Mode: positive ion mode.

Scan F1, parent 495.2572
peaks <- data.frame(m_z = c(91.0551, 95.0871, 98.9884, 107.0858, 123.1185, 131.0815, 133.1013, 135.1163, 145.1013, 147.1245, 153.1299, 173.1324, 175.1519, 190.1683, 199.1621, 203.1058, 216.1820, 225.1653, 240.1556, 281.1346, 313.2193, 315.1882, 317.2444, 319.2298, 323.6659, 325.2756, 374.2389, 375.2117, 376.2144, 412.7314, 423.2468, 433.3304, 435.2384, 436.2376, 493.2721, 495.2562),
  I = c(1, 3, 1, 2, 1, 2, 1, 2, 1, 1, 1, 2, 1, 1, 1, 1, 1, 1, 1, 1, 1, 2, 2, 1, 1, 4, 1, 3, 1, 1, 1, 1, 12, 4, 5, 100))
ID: Tentative composition C24H40NaO9+. Retention 242 s.
Assigned peaks: 495.2562 C24H40NaO9+ (precursor); 435.2384 C24H35O7+ (loss of H5NaO2); 375.2117 C20H32NaO5+; 325.2756 C20H37O3+; 317.2444 C19H34NaO2+; 281.1346 C13H22NaO5+; 203.1058 C13H15O2+; 173.1324 C13H17+; 145.1013 C11H13+; 135.1163 C10H15+; 133.1013 C10H13+; 107.0858 C8H11+; 91.0551 C7H7+

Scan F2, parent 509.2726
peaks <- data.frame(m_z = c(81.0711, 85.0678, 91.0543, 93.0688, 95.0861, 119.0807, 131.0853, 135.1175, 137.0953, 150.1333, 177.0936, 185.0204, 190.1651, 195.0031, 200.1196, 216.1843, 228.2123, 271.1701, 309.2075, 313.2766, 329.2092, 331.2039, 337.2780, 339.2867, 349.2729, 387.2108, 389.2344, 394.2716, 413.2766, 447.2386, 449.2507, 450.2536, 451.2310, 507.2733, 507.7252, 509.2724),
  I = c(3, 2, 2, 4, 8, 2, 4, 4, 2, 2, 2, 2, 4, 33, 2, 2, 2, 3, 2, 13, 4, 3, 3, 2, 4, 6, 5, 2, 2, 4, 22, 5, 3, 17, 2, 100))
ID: Tentative composition C25H42NaO9+. Retention 242 s.

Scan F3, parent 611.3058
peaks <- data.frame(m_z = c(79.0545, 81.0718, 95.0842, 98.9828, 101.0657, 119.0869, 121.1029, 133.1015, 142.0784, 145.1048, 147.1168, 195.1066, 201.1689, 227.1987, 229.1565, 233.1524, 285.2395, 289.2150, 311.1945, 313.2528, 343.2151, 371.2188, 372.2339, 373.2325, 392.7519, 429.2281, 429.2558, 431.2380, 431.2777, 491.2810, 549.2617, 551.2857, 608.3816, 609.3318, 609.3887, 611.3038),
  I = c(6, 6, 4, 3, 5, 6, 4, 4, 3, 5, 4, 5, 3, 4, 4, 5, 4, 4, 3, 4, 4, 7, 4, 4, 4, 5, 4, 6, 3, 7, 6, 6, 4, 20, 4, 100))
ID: Losses from the precursor: C2H4O2 to 551.2857. Small ions: 147.1168 C11H15+, 133.1015 C10H13+, 79.0545 C6H7+. Retention 242 s.

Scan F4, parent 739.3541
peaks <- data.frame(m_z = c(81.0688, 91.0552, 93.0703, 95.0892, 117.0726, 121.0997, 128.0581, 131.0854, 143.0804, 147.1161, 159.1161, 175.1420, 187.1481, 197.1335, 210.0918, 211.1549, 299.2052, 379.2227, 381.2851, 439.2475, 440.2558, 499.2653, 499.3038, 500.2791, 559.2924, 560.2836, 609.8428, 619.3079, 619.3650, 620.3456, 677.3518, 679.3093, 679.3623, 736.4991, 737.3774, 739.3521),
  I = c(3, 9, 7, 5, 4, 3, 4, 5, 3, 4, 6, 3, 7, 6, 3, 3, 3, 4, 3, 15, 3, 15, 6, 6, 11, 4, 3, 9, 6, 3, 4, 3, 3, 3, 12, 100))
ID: Losses from the precursor: C6H12O6 to 559.2924. Small ions: 159.1161 C12H15+, 147.1161 C11H15+, 131.0854 C10H11+, 93.0703 C7H9+. Retention 242 s.

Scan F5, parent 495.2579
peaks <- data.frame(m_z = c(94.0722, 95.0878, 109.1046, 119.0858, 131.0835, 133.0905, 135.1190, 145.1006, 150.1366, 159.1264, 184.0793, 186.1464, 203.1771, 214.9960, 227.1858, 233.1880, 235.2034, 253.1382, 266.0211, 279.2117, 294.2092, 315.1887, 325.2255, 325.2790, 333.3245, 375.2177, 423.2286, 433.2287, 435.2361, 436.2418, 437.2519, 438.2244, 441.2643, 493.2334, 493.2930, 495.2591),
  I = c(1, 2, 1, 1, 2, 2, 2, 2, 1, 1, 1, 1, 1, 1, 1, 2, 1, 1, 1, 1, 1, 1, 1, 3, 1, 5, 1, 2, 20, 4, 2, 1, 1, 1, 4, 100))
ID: Tentative composition C24H40NaO9+. A better scan would help confirm this. Retention 243 s.
Assigned peaks: 495.2591 C24H40NaO9+ (precursor); 435.2361 C22H36NaO7+ (loss of C2H4O2); 375.2177 C22H31O5+; 279.2117 C21H27+; 235.2034 C14H28NaO+; 233.1880 C14H26NaO+; 145.1006 C11H13+; 119.0858 C9H11+

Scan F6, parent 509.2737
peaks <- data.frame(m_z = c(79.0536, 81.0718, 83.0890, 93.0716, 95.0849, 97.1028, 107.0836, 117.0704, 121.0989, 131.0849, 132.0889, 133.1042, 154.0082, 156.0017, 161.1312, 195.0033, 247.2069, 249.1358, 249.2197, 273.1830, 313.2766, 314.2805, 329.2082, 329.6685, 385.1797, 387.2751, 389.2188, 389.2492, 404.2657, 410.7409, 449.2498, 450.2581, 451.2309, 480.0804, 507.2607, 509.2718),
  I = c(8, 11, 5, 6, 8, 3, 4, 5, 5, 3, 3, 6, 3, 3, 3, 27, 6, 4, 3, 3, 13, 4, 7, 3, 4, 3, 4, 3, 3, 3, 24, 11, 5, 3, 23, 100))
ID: Losses from the precursor: C6H12O6 to 329.2082. Small ions: 131.0849 C10H11+, 117.0704 C9H9+, 95.0849 C7H11+, 79.0536 C6H7+. Retention 243 s.

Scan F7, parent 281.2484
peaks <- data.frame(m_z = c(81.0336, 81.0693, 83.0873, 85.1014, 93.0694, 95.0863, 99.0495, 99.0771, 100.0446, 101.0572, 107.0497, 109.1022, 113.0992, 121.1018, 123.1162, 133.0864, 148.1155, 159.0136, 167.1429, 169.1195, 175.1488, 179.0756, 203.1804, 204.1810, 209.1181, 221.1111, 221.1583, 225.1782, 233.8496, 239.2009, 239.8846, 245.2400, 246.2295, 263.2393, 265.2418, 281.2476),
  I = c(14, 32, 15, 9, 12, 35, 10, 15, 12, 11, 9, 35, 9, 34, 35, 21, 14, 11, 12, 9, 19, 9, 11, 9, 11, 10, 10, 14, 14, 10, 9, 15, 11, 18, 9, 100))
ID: The ion is C18H33O2+. Retention 243 s.

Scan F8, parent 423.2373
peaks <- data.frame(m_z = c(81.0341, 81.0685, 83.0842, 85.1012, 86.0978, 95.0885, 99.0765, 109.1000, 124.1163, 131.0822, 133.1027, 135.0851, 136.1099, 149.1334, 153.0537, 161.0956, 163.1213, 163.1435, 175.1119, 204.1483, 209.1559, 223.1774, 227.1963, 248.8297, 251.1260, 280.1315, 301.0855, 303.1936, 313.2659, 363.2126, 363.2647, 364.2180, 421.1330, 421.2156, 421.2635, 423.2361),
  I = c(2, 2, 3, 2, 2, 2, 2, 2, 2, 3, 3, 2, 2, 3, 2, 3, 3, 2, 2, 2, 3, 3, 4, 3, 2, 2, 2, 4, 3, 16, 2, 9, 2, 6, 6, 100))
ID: Small ions: 163.1435 C7H19N2O2+, 149.1334 C11H17+, 85.1012 C6H13+, 81.0341 C5H5O+. Retention 243 s.

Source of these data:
Mass spectrometer: maXis
Method: RP C18 LC-MS/MS positive, maXis qTOF
Run type: blank
Study: AMG 500 antibiotics 09222016
Accession: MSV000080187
